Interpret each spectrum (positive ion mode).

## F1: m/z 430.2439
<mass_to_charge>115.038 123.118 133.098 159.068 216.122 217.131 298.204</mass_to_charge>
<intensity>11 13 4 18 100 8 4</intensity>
<ann>"C5H7O3+" "C9H15+" "" "" "C10H18NO4+" "" ""</ann>
Likely COC(=O)CCC(=O)OCCN1C(C)(C)CC(OC(=O)CCC(=O)OC)CC1(C)C (C21H35NO8, [M+H]+). Confidence 0.74. Retention 197 s.
Ranked candidates for C21H35NO8 [M+H]+: COC(=O)CCC(=O)OCCN1C(C)(C)CC(OC(=O)CCC(=O)OC)CC1(C)C (0.74); something else (0.26)

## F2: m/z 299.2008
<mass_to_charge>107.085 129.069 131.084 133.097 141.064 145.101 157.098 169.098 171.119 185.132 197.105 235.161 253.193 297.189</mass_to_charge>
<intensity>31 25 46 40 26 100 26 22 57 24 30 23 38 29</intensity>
Low-mass fragments fit 145.101 C11H13+, 107.085 C8H11+. No formula scored well. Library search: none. Retention 258 s.

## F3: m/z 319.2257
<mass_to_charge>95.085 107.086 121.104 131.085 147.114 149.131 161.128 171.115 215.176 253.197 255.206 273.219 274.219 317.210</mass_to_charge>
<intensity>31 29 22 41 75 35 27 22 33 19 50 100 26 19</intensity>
C20H31O3+; most likely C20H30O3 as [M+H]+. No structure assigned. Some main peaks are unassigned, so the spectrum may be mixed. Retention 331 s.

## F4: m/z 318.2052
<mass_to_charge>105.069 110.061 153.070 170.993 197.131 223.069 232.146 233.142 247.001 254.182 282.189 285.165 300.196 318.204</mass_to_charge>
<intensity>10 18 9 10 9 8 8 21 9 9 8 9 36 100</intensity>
<ann>"C8H9+" "C6H8NO+" "C12H9+" "" "C15H17+" "" "" "" "" "" "" "" "C19H26NO2+ (H2O lost)" "C19H28NO3+ (precursor)"</ann>
Tentative composition C19H28NO3+. Confidence 0.81. Retention 171 s.

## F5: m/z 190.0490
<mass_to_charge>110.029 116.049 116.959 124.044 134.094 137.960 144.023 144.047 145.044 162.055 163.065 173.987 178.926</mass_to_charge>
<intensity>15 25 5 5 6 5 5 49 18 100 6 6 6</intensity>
<ann>"" "C8H6N+ (C2H2O3 lost)" "" "" "" "" "" "" "" "C9H8NO2+ (CO lost)" "" "" ""</ann>
Likely Kynurenic acid, O=C(O)c1cc(=O)c2ccccc2[nH]1 (C10H7NO3, [M+H]+). Class: Quinolines and derivatives. A better scan would help confirm this. Confidence 0.83. Retention 69 s.
Ranked candidates for C10H7NO3 [M+H]+: Kynurenic acid, O=C(O)c1cc(=O)c2ccccc2[nH]1 (0.83); something else (0.17)

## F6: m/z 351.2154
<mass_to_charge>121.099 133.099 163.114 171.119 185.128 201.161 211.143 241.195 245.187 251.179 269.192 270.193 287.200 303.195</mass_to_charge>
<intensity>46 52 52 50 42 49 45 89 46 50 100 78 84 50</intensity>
C20H31O5+; most likely C20H30O5 as [M+H]+. No structure assigned. Some main peaks are unassigned, so the spectrum may be mixed. Retention 266 s.

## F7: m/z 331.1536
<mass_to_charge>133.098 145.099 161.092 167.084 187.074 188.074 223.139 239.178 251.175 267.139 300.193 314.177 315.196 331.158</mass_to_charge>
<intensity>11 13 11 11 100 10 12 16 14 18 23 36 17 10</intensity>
The ion is C19H23O5+. Retention 221 s.

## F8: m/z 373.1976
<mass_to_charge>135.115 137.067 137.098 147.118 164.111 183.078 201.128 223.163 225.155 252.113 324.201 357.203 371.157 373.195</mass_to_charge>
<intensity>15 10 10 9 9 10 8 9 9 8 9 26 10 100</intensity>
The ion is C20H30NaO5+. Retention 246 s.

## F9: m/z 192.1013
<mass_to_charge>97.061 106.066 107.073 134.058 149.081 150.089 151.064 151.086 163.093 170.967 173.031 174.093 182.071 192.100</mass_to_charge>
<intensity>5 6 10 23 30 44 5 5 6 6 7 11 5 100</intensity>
The ion is C11H14NO2+. A better scan would help confirm this. Retention 142 s.

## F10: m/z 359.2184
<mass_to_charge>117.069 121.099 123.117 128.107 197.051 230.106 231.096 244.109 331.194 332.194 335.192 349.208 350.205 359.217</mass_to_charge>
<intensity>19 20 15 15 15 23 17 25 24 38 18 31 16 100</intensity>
Tentative composition C20H32NaO4+. Another ion of the same compound would help confirm this. Some main peaks are unassigned, so the spectrum may be mixed. Retention 332 s.

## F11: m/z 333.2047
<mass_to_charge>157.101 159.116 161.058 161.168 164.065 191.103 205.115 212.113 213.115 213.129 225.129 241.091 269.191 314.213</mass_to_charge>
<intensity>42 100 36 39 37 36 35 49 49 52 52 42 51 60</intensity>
C20H29O4+; most likely C20H28O4 as [M+H]+. No structure assigned. Some main peaks are unassigned, so the spectrum may be mixed. Retention 223 s.

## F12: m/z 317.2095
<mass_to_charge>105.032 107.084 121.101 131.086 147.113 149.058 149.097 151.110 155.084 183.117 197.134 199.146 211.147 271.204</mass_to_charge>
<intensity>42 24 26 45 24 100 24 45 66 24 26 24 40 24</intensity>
<ann>"C7H5O+" "" "C9H13+" "C10H11+" "" "C9H9O2+" "C10H13O+" "C10H15O+" "C12H11+" "C14H15+" "" "" "C16H19+" "C19H27O+ (CH2O2 lost)"</ann>
C20H29O3+; most likely C20H28O3 as [M+H]+. No structure assigned. Confidence 0.81. Retention 339 s.
Ranked candidates for C20H28O3 [M+H]+: CC(C)c1ccc2c(c1)C(O)CC1C(C)(C(=O)O)CCCC21C (0.07); CC(C)(O)c1ccc2c(c1)CCC1C(C)(C(=O)O)CCCC21C (0.06); something else (0.87)

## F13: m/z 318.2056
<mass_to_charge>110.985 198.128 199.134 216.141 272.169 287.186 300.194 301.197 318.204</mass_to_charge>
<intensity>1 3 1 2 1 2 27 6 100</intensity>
<ann>"" "C14H16N+" "" "" "" "" "C19H26NO2+ (H2O lost)" "" "C19H28NO3+ (precursor)"</ann>
Tentative composition C19H28NO3+. A better scan would help confirm this. Confidence 0.79. Retention 196 s.

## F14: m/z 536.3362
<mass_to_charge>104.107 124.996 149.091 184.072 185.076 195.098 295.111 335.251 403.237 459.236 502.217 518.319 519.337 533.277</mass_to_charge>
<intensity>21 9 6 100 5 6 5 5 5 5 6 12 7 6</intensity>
<ann>"C5H14NO+" "" "" "C5H15NO4P+" "" "" "" "" "C24H36O3P+" "" "" "C26H49NO7P+ (H2O lost)" "" ""</ann>
Tentative composition C26H51NO8P+. Confidence 0.50. Retention 296 s.

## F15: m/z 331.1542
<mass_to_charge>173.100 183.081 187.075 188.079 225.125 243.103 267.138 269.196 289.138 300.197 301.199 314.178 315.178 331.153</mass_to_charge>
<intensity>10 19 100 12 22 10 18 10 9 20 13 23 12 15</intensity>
<ann>"" "C13H11O+" "C12H11O2+" "" "" "C15H15O3+ (C4H8O2 lost)" "C18H19O2+ (CH2O2 + H2O lost)" "" "" "" "" "" "" "C19H23O5+ (precursor)"</ann>
Tentative composition C19H23O5+. Confidence 0.89. Retention 220 s.

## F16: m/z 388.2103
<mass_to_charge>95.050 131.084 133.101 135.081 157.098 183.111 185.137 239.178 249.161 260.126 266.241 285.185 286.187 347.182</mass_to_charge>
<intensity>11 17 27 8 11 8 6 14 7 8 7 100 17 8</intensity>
<ann>"C6H7O+" "C10H11+" "C10H13+" "C9H11O+" "" "" "" "C18H23+" "" "C15H18NO3+" "" "C19H25O2+" "" "C20H27O5+ (C2H3N lost)"</ann>
Tentative composition C22H30NO5+. Confidence 0.78. Retention 276 s.

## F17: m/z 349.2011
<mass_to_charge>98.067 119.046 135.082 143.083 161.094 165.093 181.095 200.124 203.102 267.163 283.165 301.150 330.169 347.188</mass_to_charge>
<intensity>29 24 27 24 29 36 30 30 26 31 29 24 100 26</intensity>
No formula scored well. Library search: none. Retention 218 s.

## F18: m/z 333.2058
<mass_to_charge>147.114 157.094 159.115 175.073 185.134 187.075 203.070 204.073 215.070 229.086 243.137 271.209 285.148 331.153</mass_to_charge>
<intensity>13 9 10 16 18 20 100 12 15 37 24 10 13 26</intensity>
<ann>"" "" "" "" "" "C12H11O2+" "C12H11O3+" "" "" "" "C16H19O2+ (C4H10O2 lost)" "" "C18H21O3+ (C2H8O lost)" ""</ann>
C20H29O4+; most likely C20H28O4 as [M+H]+. No structure assigned. Confidence 0.72. Retention 296 s.

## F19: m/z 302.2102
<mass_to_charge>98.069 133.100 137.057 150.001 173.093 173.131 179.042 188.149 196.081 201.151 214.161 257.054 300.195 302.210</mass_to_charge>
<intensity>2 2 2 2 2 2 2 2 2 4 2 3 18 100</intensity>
Candidate ion formulas, none certain: C19H28NO2+ (33% of fragment height). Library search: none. Retention 225 s.

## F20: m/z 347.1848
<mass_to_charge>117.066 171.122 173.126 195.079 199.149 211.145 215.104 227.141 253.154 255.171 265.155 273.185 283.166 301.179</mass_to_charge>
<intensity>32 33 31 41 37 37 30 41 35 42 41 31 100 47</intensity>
C20H27O5+; most likely C20H26O5 as [M+H]+. No structure assigned. Some main peaks are unassigned, so the spectrum may be mixed. Retention 263 s.

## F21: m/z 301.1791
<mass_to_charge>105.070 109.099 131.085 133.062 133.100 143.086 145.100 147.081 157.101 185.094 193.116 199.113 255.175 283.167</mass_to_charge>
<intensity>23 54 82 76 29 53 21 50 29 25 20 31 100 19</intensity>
<ann>"C8H9+" "" "C10H11+" "" "C10H13+" "C11H11+" "C11H13+" "C10H11O+" "C12H13+" "" "" "" "C18H23O+ (CH2O2 lost)" "C19H23O2+ (H2O lost)"</ann>
C19H25O3+; most likely C19H24O3 as [M+H]+. No structure assigned. Confidence 0.90. Retention 234 s.
Ranked candidates for C19H24O3 [M+H]+: Angustanoic acid G, CC(=O)c1ccc2c(c1)CCC1C(C)(C(=O)O)CCCC21C (0.49); something else (0.51)

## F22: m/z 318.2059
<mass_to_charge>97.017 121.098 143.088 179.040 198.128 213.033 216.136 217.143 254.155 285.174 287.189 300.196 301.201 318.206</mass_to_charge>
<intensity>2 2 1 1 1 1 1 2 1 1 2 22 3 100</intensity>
<ann>"" "" "" "" "C14H16N+" "" "C14H18NO+" "" "C17H20NO+ (C2H8O2 lost)" "" "" "C19H26NO2+ (H2O lost)" "" "C19H28NO3+ (precursor)"</ann>
Tentative composition C19H28NO3+. Confidence 0.81. Retention 197 s.

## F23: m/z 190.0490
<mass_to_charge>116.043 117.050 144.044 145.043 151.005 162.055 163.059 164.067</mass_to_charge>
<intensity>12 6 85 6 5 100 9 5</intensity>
<ann>"" "" "C9H6NO+ (CH2O2 lost)" "" "" "C9H8NO2+ (CO lost)" "" ""</ann>
Likely Kynurenic acid, O=C(O)c1cc(=O)c2ccccc2[nH]1 (C10H7NO3, [M+H]+). Class: Quinolines and derivatives. A better scan would help confirm this. Confidence 0.83. Retention 69 s.
Ranked candidates for C10H7NO3 [M+H]+: Kynurenic acid, O=C(O)c1cc(=O)c2ccccc2[nH]1 (0.83); something else (0.17)

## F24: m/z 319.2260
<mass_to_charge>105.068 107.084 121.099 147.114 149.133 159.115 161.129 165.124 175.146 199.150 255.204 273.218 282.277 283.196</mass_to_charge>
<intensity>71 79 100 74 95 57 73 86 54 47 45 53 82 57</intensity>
C20H31O3+; most likely C20H30O3 as [M+H]+. No structure assigned. Some main peaks are unassigned, so the spectrum may be mixed. Retention 333 s.

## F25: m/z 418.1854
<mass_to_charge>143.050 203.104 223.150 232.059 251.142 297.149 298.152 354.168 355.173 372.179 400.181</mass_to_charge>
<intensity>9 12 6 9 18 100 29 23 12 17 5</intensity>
<ann>"C10H7O+" "" "" "C12H10NO4+" "C18H19O+" "C19H21O3+" "" "C21H24NO4+ (CH2O2 + H2O lost)" "" "C21H26NO5+ (CH2O2 lost)" ""</ann>
C22H28NO7+; most likely C22H27NO7 as [M+H]+. No structure assigned. Confidence 0.90. Retention 237 s.

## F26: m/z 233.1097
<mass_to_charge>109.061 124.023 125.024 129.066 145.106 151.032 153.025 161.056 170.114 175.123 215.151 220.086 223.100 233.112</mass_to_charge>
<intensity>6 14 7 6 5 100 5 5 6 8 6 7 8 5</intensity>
<ann>"" "" "" "" "" "C7H7N2S+ (C6H10 lost)" "" "" "" "C11H15N2+ (C2H2S lost)" "" "" "" "C13H17N2S+ (precursor)"</ann>
[M+H]+ of C13H16N2S; best candidate, uncertain: N-Cyclohexyl-1,3-benzothiazol-2-amine, c1ccc2sc(NC3CCCCC3)nc2c1. Confidence 0.57. Retention 255 s.
Ranked candidates for C13H16N2S [M+H]+: N-Cyclohexyl-1,3-benzothiazol-2-amine, c1ccc2sc(NC3CCCCC3)nc2c1 (0.57); something else (0.43)

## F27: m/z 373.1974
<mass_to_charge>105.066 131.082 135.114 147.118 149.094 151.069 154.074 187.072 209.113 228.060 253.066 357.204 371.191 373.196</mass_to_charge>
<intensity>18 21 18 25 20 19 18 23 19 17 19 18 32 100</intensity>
Tentative composition C20H30NaO5+. Retention 247 s.

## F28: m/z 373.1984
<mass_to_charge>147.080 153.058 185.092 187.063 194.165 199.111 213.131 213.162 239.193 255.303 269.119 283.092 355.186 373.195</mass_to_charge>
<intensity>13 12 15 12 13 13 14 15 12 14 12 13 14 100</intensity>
The ion is C20H30NaO5+. A better scan would help confirm this. Retention 247 s.

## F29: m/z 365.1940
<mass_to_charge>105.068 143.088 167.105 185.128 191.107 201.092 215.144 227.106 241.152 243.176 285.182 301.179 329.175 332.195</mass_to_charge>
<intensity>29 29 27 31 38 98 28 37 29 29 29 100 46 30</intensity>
<ann>"" "" "C10H15O2+" "" "C12H15O2+" "C13H13O2+" "C15H19O+" "" "" "" "C19H25O2+ (CH4O4 lost)" "C19H25O3+ (CH2O2 + H2O lost)" "C20H25O4+ (2 H2O lost)" ""</ann>
C20H29O6+; most likely C20H28O6 as [M+H]+. No structure assigned. Confidence 0.76. Retention 240 s.

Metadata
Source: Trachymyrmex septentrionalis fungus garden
Mass spectrometer: maXis
Preparation in this study: Fungus garden extracted with DCM:MeOH 2:1; UPLC on Kinetex 1.7 um C18 column (50x2.1 mm) with maXis Q-TOF (Bruker) ESI MS/MS.
Material: fungus garden
Method: C18 UHPLC, maXis Q-TOF ESI
Extract: DCM:MeOH 2:1
Title: 20180213 NSF FGA metadata MassIVE
